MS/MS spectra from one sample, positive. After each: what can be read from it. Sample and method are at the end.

{"title": "F1", "selected_ion_mz": 422.3177, "peakList": [[112.0869, 9999, "C5H10N3+"], [95.0605, 7865, "C5H7N2+"], [422.3164, 6733, "C27H40N3O+ (precursor)"], [404.3130, 655], [113.0888, 602], [123.0407, 537], [88.1131, 490, "C5H14N+"], [133.1030, 467], [121.0597, 449]]}
Interpretation: [M+H]+ of C27H39N3O; probably histamine-C22:6, CCC=CCC=CCC=CCC=CCC=CCC=CCCC(=O)NCCc1ncc[nH]1 or a near isomer. Likely class: Fatty Acyls. (p = 0.74). RT = 391 s.
Possible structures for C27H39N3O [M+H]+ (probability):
- histamine-C22:6, CCC=CCC=CCC=CCC=CCC=CCC=CCCC(=O)NCCc1ncc[nH]1 (12%)
- none of these (88%)

{"title": "F2", "selected_ion_mz": 426.3492, "peakList": [[112.0867, 9999, "C5H10N3+"], [426.3490, 5410, "C27H44N3O+ (precursor)"], [95.0605, 5205, "C5H7N2+"], [123.0436, 677], [123.0882, 453], [209.0876, 453], [96.0622, 443], [253.1383, 438]]}
Interpretation: [M+H]+ of C27H43N3O; probably CCCCCC=CCC=CCC=CCC=CCCCCCC(=O)NCCc1ncc[nH]1 or a near isomer. (p = 0.72). RT = 414 s.
Possible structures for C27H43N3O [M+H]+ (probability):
- CCCCCC=CCC=CCC=CCC=CCCCCCC(=O)NCCc1ncc[nH]1 (16%)
- none of these (84%)

{"title": "F3", "selected_ion_mz": 476.4224, "peakList": [[458.4111, 9999, "C29H52N3O+ loss of H2O"], [112.0869, 6430, "C5H10N3+"], [95.0606, 4040, "C5H7N2+"], [459.4143, 3454], [406.4076, 804], [392.3915, 687], [440.4069, 584], [463.4642, 576], [460.4181, 536], [96.0637, 529], [123.0819, 525], [113.0942, 331], [112.1110, 308]]}
Interpretation: Ion C29H54N3O2+, likely [M+H]+ of C29H53N3O2; structure open. (p = 0.85). RT = 420 s

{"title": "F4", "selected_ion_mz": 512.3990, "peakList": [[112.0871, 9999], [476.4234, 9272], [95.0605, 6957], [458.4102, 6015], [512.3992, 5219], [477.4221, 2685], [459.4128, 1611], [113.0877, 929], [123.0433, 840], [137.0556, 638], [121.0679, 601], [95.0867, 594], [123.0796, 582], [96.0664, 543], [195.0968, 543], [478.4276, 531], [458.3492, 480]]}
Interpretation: Precursor loses HCl to 476.4234. By mass alone: 112.0871 C5H10N3+, 95.0605 C5H7N2+. Formula: undetermined. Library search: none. RT = 438 s

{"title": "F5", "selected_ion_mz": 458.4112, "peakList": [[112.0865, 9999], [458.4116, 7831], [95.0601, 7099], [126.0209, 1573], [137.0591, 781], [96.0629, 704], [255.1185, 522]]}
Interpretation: Candidate ion formulas, none certain: C29H52N3O+ (84% of fragment height). If right, neutral C29H51N3O, [M+H]+. Assuming C29H52N3O+: fragment formulas: 112.0865 C5H10N3+, 95.0601 C5H7N2+. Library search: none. RT = 475 s

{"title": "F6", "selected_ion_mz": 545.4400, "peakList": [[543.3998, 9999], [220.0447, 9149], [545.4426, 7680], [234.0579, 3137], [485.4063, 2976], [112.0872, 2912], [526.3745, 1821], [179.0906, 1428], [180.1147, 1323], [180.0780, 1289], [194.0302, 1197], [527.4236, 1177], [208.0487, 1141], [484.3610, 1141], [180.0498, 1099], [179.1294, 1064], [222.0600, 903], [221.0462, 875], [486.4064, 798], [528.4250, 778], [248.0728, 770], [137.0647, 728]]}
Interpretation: Composition C30H58N4NaO3+; not identified further. This scan alone may not settle the call. RT = 483 s

{"title": "F7", "selected_ion_mz": 1007.8251, "peakList": [[504.4163, 9999, "C30H54N3O3+"], [505.4227, 3083], [156.0766, 1222, "C6H10N3O2+"], [506.4249, 405], [110.0721, 337]]}
Interpretation: Ion C60H107N6O6+, likely [2M+H]+ of C30H53N3O3; structure open. This ion alone may not settle the call. (p = 0.85). RT = 485 s

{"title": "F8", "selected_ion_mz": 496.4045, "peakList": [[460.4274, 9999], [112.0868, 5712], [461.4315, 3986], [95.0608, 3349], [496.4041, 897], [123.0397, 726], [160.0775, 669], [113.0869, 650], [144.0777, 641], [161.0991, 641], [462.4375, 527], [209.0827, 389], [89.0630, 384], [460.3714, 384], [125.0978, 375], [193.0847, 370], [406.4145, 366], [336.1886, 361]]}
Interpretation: Precursor loses HCl to 460.4274. By mass alone: 112.0868 C5H10N3+, 95.0608 C5H7N2+. Formula: undetermined. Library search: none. RT = 494 s

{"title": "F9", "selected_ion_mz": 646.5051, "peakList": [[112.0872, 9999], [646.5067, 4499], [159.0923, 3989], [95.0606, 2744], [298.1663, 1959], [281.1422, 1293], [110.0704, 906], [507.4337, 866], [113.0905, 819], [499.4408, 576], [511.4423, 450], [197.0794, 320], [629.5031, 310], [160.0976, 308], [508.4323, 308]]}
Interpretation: By mass alone: 159.0923 C10H11N2+, 112.0872 C5H10N3+, 95.0606 C5H7N2+. Possible markers: 159.0923 (tryptophan immonium). Formula: undetermined. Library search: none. RT = 502 s

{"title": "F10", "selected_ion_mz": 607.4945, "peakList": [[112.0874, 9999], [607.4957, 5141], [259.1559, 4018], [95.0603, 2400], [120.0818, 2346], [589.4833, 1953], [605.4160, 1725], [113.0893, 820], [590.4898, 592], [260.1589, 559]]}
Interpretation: Precursor loses H2O to 589.4833. By mass alone: 95.0603 C5H7N2+. Formula: undetermined. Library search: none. RT = 509 s

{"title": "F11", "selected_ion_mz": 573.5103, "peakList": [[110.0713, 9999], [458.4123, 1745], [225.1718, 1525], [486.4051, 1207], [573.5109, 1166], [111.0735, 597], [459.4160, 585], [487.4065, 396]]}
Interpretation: By mass alone: 110.0713 C5H8N3+. Possible markers: 110.0713 (histidine immonium). Candidate ion formulas, none certain: C35H65N4O2+ (69% of fragment height). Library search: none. RT = 513 s

{"title": "F12", "selected_ion_mz": 523.4575, "peakList": [[523.4562, 9999, "C30H59N4O3+ (precursor)"], [158.0926, 2732, "C6H12N3O2+"], [175.1197, 1842, "C6H15N4O2+"], [464.4053, 1124], [112.0864, 998, "C5H10N3+"], [506.4305, 947, "C30H56N3O3+ loss of NH3"], [116.0697, 702], [251.1300, 679], [137.0579, 610, "C6H7N3O+•"], [521.3199, 604], [123.0398, 570], [224.0996, 559], [460.4278, 553, "C29H54N3O+ loss of CH5NO2"], [351.1483, 525], [221.1147, 508], [305.2075, 479], [115.0912, 451], [277.1466, 439]]}
Interpretation: Ion C30H59N4O3+, likely [M+H]+ of C30H58N4O3; structure open. Likely class: Carboxylic acids and derivatives. (p = 0.73). RT = 517 s

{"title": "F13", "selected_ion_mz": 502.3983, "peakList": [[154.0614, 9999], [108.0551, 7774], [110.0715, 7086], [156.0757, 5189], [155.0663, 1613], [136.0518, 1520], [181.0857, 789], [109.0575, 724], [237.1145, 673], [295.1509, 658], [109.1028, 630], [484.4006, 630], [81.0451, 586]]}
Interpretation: By mass alone: 154.0614 C6H8N3O2+, 110.0715 C5H8N3+, 108.0551 C5H6N3+, 81.0451 C4H5N2+. Possible markers: 110.0715 (histidine immonium). Formula: undetermined. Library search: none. RT = 523 s

{"title": "F14", "selected_ion_mz": 471.3370, "peakList": [[144.0811, 9999, "C10H10N+"], [145.0831, 869], [223.0993, 653], [137.0560, 551], [125.1026, 507], [115.0896, 476], [123.0415, 472], [116.0705, 432], [267.1214, 415], [171.1206, 410], [239.0892, 388], [121.0660, 344], [209.0799, 340]]}
Interpretation: Ion C32H43N2O+, likely [M+H]+ of C32H42N2O; structure open. (p = 0.80). RT = 525 s

{"title": "F15", "selected_ion_mz": 528.4881, "peakList": [[163.1234, 9999, "C10H15N2+"], [528.4901, 9027, "C34H62N3O+ (precursor)"], [180.1501, 6630, "C10H18N3+"], [164.1266, 1026], [181.1521, 945], [107.0600, 733, "C6H7N2+"], [123.0419, 619], [121.0781, 488], [95.0620, 427], [122.0795, 373], [193.0860, 365], [151.1222, 359], [181.0838, 346], [136.1115, 334], [237.1089, 329], [209.0804, 315], [279.1219, 309]]}
Interpretation: Ion formula probably C34H62N3O+. This scan alone may not settle the call. (p = 0.72). RT = 533 s

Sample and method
Instrument: maXis
Preparation in this study: Fatty acids chemically coupled to amines; crude mixtures analysed by LC-MS/MS on a Bruker maXis Q-ToF in positive mode, Kinetex polar C18 column, water/acetonitrile with 0.1% formic acid gradient.
Material: synthetic N-acyl amide mixture from C24:1 fatty acid
Run type: standard
Method: LC-MS/MS positive mode, maXis Q-ToF
Data set: Synthetic mixtures of acyl amides
MassIVE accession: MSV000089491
